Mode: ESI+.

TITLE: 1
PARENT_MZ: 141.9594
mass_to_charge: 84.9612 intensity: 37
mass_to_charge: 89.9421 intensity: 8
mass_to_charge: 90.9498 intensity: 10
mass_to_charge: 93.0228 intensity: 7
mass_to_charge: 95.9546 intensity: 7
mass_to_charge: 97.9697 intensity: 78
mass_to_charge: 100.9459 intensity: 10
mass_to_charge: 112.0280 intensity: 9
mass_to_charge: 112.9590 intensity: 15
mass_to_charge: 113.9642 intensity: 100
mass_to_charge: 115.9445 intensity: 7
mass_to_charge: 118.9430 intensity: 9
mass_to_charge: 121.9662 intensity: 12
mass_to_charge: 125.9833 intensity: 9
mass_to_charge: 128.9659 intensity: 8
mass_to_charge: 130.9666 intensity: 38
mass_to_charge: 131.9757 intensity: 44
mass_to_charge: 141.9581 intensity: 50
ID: Likely inorganic or metal-containing ion. Retention 13.5 min.

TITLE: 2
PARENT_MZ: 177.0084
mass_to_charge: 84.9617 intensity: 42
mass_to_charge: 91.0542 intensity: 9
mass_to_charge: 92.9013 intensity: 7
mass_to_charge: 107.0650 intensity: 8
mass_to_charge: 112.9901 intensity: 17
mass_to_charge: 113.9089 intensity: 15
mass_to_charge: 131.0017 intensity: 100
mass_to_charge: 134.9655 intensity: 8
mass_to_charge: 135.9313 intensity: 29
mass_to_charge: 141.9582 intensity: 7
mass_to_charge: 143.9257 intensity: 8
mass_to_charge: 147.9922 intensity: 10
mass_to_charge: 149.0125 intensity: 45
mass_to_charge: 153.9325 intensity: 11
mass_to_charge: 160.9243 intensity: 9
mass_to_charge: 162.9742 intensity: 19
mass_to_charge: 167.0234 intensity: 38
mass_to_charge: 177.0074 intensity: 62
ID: Losses from the precursor: CO to 149.0125, CH2O2 to 131.0017. Retention 13.5 min.

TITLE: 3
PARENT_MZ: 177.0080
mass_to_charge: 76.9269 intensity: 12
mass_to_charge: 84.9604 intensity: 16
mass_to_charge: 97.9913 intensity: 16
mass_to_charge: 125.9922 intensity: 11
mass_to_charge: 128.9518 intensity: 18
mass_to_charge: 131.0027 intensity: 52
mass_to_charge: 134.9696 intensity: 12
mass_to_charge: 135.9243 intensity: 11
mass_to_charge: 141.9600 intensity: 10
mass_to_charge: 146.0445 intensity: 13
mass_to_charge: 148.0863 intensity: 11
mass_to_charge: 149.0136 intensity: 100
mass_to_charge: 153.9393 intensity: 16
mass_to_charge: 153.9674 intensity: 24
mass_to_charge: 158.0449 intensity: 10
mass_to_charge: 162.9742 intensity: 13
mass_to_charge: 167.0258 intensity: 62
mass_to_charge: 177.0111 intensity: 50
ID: Losses from the precursor: CO to 149.0136, CH2O2 to 131.0027. Retention 13.5 min.

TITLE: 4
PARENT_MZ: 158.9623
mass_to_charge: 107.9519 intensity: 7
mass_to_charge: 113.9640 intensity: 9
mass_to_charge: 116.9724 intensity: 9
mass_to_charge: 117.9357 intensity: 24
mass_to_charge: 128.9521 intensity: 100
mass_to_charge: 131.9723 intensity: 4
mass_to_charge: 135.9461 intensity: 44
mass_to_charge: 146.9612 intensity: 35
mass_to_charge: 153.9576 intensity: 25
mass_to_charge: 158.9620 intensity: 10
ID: Likely inorganic or metal-containing ion. Retention 13.6 min.

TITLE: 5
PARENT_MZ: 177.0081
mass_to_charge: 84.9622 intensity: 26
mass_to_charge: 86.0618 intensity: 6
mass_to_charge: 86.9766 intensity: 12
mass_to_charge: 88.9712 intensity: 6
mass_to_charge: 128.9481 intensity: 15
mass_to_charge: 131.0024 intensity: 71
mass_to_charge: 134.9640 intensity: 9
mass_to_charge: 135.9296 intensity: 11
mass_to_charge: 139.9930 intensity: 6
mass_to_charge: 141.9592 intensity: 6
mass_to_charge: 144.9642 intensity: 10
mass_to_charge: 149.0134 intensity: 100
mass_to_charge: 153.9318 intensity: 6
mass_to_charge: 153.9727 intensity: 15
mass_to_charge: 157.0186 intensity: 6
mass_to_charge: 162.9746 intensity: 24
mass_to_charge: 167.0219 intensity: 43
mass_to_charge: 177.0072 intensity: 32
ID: Losses from the precursor: CO to 149.0134, CH2O2 to 131.0024. Retention 13.6 min.

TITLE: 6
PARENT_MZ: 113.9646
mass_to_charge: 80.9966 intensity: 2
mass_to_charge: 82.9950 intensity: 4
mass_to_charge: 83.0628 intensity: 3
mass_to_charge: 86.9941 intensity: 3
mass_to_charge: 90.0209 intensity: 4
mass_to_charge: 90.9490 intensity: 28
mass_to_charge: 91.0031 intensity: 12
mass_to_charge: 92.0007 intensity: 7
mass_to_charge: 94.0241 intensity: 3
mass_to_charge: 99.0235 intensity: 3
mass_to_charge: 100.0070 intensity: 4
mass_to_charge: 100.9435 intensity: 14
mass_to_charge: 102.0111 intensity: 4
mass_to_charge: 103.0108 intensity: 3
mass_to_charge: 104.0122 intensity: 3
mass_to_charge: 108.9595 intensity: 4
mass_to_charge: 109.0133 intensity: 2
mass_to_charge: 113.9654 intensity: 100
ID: Likely iron adduct ion: FeC2H4NO+. This scan alone may not settle the call. Retention 13.6 min.

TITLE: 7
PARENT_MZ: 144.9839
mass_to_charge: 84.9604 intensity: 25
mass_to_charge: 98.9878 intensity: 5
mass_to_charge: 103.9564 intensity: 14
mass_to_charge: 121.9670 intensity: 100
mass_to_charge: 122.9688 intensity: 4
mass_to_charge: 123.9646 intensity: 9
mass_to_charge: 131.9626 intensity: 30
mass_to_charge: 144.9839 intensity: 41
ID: Likely inorganic or metal-containing ion. This scan alone may not settle the call. Retention 13.5 min.

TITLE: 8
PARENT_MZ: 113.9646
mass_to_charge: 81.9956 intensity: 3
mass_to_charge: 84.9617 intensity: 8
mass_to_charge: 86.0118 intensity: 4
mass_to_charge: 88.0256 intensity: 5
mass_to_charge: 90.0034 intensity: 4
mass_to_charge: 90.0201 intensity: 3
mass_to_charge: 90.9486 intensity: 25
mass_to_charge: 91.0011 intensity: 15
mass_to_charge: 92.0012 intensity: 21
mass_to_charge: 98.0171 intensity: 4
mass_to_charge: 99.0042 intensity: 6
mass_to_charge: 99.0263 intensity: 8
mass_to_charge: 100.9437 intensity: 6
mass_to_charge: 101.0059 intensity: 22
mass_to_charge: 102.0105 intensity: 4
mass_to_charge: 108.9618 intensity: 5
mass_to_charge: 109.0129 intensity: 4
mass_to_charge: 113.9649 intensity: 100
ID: Likely iron adduct ion: FeC2H4NO+. This scan alone may not settle the call. Retention 13.6 min.

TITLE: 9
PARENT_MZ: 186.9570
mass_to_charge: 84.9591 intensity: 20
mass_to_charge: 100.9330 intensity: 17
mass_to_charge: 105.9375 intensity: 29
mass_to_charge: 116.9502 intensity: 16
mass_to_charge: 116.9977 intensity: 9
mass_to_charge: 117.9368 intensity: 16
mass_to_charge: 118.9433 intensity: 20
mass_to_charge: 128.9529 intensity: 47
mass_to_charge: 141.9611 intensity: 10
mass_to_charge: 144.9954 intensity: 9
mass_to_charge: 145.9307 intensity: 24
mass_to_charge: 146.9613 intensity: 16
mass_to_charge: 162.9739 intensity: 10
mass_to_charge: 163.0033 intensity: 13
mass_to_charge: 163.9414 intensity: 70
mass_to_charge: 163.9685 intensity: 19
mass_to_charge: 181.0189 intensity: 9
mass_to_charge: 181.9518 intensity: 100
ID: Likely inorganic or metal-containing ion. Retention 13.5 min.

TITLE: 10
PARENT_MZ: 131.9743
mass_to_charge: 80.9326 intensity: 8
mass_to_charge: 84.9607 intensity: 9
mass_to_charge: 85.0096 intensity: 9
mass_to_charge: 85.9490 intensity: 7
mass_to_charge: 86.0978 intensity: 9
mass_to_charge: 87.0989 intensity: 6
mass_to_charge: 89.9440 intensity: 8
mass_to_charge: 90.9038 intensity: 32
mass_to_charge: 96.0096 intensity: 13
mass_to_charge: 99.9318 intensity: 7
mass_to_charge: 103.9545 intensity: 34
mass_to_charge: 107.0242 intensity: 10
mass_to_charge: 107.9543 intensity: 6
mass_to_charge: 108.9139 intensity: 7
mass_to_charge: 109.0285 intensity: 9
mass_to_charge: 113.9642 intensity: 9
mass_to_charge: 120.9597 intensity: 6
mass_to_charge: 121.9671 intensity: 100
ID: Likely inorganic or metal-containing ion. Retention 13.4 min.

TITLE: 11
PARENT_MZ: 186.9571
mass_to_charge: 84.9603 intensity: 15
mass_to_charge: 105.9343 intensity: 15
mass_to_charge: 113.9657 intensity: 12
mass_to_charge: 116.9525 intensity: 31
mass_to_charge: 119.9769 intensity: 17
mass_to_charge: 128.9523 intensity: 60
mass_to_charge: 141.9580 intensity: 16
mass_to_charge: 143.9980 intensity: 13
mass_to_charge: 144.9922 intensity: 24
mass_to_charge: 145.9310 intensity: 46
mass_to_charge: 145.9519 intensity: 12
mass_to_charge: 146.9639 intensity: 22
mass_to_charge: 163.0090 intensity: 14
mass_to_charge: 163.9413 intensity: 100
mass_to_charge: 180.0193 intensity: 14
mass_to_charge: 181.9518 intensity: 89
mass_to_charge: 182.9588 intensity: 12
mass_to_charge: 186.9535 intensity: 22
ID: Likely inorganic or metal-containing ion. Retention 13.4 min.

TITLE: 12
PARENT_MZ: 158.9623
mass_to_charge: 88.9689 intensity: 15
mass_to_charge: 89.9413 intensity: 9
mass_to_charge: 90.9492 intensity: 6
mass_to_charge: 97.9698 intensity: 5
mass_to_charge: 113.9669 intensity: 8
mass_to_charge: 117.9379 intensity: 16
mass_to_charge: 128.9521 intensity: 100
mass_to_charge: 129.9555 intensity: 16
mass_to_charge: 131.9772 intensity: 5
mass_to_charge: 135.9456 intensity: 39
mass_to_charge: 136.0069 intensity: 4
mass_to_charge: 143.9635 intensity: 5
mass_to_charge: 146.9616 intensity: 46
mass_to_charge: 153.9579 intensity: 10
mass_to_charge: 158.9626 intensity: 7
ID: Likely inorganic or metal-containing ion. Retention 13.5 min.

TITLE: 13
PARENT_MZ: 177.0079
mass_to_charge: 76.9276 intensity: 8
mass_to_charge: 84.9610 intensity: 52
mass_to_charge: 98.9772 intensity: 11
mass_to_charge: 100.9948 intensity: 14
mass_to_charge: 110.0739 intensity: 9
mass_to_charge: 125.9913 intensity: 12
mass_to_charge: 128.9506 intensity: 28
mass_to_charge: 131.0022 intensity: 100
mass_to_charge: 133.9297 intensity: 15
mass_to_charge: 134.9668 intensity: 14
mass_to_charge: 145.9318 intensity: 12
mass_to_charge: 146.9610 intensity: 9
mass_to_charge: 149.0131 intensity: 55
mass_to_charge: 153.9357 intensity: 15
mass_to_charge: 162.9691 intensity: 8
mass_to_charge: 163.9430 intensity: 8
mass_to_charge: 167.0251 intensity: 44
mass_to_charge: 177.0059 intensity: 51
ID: Likely inorganic or metal-containing ion. Retention 13.6 min.

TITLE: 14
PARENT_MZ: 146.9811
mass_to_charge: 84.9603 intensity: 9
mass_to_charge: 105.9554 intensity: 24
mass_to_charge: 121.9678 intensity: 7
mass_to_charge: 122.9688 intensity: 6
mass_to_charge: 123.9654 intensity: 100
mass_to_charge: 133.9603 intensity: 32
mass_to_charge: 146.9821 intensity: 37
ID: Likely inorganic or metal-containing ion. Retention 13.4 min.

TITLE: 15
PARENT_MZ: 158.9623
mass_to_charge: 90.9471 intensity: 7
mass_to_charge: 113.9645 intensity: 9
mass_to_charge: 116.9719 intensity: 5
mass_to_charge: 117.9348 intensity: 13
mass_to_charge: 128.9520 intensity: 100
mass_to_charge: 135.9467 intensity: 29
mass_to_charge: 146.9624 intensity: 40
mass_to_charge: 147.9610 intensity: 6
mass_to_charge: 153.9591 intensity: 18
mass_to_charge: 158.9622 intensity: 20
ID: Likely inorganic or metal-containing ion. Retention 13.5 min.

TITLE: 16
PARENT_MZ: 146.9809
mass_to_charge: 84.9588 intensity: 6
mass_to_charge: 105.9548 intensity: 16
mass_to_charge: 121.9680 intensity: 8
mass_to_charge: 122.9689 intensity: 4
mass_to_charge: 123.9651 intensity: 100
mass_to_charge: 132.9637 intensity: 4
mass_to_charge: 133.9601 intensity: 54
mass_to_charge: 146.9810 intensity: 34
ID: Likely inorganic or metal-containing ion. Retention 13.5 min.

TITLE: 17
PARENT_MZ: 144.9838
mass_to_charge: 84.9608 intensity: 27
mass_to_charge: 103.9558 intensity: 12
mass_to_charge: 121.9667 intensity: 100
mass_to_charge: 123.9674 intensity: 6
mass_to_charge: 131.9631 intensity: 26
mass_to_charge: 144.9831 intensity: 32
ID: Likely inorganic or metal-containing ion. Retention 13.6 min.

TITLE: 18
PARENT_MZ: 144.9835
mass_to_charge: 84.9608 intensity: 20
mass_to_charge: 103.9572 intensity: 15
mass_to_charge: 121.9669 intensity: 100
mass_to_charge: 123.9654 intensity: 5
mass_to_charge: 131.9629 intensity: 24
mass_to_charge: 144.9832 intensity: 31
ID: Likely inorganic or metal-containing ion. This scan alone may not settle the call. Retention 13.5 min.

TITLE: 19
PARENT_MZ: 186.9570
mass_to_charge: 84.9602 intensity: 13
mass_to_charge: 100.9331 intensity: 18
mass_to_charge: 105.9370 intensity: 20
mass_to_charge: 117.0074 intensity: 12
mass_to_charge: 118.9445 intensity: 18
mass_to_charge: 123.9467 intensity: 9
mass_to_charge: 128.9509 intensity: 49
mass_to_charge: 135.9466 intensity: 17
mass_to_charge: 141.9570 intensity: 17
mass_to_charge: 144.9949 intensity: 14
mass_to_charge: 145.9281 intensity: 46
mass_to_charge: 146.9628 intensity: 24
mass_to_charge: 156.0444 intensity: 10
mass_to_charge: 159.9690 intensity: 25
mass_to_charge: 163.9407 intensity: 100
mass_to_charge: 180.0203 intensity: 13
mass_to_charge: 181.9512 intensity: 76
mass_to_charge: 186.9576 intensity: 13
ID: Likely inorganic or metal-containing ion. Retention 13.5 min.

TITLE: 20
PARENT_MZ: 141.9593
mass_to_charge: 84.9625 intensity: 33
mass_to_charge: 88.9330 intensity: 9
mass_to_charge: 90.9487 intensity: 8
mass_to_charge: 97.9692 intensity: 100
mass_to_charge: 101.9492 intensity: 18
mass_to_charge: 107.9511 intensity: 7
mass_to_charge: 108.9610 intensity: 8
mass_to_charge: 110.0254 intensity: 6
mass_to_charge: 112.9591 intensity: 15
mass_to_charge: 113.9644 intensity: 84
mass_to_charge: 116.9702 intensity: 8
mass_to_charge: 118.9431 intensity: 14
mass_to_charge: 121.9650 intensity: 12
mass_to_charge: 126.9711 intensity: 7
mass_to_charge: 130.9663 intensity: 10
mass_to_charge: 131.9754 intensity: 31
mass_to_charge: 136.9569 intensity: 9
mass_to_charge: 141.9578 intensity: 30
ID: Likely inorganic or metal-containing ion. Retention 13.5 min.

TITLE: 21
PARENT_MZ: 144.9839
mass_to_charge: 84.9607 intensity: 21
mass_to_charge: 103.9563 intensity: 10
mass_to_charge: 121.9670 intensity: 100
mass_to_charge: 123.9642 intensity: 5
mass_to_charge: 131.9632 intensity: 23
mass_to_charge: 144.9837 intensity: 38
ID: Likely chromium adduct ion: CrC2H7NO3+. Retention 13.6 min.

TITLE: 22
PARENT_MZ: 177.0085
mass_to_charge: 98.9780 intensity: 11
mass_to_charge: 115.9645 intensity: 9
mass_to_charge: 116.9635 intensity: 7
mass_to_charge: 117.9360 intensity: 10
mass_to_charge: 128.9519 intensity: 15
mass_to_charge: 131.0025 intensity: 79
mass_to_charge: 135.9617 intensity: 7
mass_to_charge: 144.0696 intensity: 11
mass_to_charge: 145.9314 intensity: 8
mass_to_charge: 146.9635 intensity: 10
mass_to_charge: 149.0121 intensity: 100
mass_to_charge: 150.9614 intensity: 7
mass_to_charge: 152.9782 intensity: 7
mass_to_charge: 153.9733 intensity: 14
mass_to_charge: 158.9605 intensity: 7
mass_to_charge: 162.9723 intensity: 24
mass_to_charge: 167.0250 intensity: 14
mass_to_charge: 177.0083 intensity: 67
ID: Losses from the precursor: CH2O2 to 131.0025, C3H9N to 117.9360. Retention 13.5 min.

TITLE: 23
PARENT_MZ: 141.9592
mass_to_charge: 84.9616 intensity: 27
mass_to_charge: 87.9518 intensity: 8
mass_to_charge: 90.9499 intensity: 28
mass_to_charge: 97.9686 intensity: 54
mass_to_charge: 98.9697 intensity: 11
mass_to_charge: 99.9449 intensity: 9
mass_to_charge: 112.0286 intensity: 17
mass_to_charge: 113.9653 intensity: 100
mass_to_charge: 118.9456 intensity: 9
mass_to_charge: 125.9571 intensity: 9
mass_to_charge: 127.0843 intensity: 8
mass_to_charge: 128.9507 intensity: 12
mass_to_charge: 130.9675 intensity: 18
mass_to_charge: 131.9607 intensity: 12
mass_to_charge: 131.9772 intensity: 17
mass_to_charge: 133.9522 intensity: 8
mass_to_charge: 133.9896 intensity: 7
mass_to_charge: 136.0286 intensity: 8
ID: Likely inorganic or metal-containing ion. This scan alone may not settle the call. Retention 13.6 min.

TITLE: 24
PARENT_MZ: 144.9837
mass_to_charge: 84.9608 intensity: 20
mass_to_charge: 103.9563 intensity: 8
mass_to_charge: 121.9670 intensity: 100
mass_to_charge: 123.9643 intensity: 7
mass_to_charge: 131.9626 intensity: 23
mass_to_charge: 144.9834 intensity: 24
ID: Likely inorganic or metal-containing ion. Retention 13.6 min.

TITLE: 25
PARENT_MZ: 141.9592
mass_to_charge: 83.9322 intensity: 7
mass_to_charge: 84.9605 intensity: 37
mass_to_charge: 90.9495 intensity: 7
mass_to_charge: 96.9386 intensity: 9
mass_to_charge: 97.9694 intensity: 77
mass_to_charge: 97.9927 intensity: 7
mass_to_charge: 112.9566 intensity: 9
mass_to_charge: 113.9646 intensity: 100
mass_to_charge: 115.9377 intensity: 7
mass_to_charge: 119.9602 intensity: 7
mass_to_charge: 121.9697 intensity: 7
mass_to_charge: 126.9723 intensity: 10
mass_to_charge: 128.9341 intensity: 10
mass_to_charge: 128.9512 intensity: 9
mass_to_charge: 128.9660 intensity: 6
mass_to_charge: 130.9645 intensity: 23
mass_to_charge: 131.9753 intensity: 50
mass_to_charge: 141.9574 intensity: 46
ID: Best ion formula, uncertain: C4NO3S+. Retention 13.5 min.
Annotated peaks: 113.9646 C3NO2S+ | 97.9694 C3NOS+

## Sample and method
Sample origin: Mus musculus
MS platform: maXis 4G
Study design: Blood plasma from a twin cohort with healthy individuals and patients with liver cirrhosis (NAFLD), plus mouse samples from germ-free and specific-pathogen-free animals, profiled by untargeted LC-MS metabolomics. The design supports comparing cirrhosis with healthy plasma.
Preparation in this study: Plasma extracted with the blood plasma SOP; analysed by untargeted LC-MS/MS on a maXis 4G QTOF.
Group: germ-free mouse
Title: Nobel twin study blood plasma
Tags: blood, serum, twins, NAFLD, Cirrhosis
Repository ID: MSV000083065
